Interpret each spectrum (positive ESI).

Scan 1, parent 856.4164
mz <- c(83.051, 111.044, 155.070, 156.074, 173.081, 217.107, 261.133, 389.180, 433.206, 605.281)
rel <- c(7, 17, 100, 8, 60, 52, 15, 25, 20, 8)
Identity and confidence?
Fragments with one fitting formula: 155.070 C8H11O3+, 111.044 C6H7O2+. It comes off at 4.3 min.

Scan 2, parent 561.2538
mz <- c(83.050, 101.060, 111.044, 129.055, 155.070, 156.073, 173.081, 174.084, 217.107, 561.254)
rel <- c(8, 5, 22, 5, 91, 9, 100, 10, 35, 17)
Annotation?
Tentative formulas, best first: C26H41O13+, score 0.86. If right, neutral C26H40O13, [M+H]+. Assuming C26H41O13+: main product ions: 217.107 C10H17O5+, 173.081 C8H13O4+, 155.070 C8H11O3+, 129.055 C6H9O3+, 111.044 C6H7O2+, 101.060 C5H9O2+, 83.050 C5H7O+. It comes off at 4.5 min.

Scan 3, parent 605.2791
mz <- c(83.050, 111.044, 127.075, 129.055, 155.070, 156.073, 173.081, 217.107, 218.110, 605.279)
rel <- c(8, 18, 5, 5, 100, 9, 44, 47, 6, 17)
assignment <- c("C5H7O+", "C6H7O2+", "C7H11O2+", "C6H9O3+", "C8H11O3+", NA, "C8H13O4+", "C10H17O5+", NA, "C28H45O14+ precursor")
What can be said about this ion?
Ion C28H45O14+, likely [M+H]+ of C28H44O14; structure open. Estimated probability 0.71. It comes off at 4.5 min.

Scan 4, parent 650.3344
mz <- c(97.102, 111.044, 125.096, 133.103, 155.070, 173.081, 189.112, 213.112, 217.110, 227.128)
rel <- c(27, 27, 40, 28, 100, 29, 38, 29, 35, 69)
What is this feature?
Fragments with one fitting formula: 155.070 C8H11O3+, 111.044 C6H7O2+, 97.102 C7H13+. It comes off at 4.6 min.

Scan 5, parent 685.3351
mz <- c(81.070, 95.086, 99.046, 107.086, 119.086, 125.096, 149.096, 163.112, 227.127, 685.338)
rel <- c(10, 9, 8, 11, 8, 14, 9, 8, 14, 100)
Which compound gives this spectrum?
Fragments with one fitting formula: 149.096 C10H13O+, 119.086 C9H11+, 107.086 C8H11+, 95.086 C7H11+, 81.070 C6H9+. It comes off at 4.7 min.

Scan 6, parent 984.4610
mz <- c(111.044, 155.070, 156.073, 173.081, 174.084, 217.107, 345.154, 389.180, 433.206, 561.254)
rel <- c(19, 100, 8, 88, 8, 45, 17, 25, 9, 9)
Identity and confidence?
Fragments with one fitting formula: 155.070 C8H11O3+, 111.044 C6H7O2+. It comes off at 4.7 min.

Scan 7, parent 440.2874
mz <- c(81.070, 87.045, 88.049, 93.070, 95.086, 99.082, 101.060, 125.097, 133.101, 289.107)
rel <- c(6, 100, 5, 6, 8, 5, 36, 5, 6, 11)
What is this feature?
Tentative formulas, best first: C20H42NO9+, score 0.08. Fragments with one fitting formula: 133.101 C10H13+, 101.060 C5H9O2+, 95.086 C7H11+, 93.070 C7H9+, 87.045 C4H7O2+, 81.070 C6H9+. It comes off at 4.7 min.

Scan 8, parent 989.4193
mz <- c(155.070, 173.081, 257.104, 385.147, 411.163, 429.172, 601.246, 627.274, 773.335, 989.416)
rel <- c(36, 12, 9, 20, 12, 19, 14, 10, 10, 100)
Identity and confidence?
Fragments with one fitting formula: 155.070 C8H11O3+. It comes off at 4.7 min.

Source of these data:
Listed for the study as a whole: Homo sapiens, environmental samples
Mass spectrometer: Orbitrap (Q-Exactive)
Study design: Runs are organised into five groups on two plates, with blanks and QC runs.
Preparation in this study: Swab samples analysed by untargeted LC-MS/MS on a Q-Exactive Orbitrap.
Material: swab
